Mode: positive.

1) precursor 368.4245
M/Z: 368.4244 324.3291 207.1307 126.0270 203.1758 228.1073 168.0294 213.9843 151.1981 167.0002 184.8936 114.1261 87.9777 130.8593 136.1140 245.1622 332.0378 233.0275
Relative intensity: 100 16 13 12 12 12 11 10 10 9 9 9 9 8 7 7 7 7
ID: Tentative composition C25H54N+. Retention 692 s.

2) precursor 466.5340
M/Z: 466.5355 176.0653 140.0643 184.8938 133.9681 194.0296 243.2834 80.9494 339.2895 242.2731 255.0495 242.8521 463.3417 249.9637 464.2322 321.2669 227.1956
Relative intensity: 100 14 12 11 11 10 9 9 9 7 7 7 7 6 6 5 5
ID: Tentative composition C32H68N+. A better scan would help confirm this. Retention 497 s.

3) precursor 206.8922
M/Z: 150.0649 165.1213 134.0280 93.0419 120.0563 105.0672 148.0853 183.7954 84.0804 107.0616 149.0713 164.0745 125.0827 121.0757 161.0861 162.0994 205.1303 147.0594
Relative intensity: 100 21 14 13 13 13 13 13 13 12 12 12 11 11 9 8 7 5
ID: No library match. No confident formula. Retention 675 s.

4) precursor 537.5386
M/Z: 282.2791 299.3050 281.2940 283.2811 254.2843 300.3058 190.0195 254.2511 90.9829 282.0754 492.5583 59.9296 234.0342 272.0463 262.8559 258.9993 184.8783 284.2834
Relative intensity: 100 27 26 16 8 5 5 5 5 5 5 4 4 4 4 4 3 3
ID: Tentative composition C34H69N2O2+. A better scan would help confirm this. Retention 610 s.
Possible structures for C34H68N2O2 [M+H]+ (probability): N-[2-(hexadecanoylamino)ethyl]hexadecanamide, CCCCCCCCCCCCCCCC(=O)NCCNC(=O)CCCCCCCCCCCCCCC: 0.13; not listed: 0.87
Fragment ions: 254.2843 C17H36N+; 281.2940 C18H37N2+; 282.2791 C18H36NO+; 299.3050 C18H39N2O+

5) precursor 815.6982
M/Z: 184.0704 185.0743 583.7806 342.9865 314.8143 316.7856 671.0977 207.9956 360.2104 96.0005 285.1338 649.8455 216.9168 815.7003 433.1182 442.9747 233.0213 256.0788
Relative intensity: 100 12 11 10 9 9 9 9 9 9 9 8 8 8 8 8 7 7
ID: Tentative composition C47H96N2O6P+. A better scan would help confirm this. Retention 510 s.

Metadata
Source: Homo sapiens
Acquired on: maXis
Material: mouth rinse
Method: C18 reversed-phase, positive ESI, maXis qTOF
Study: Cross Sectional CF Sputum Samples
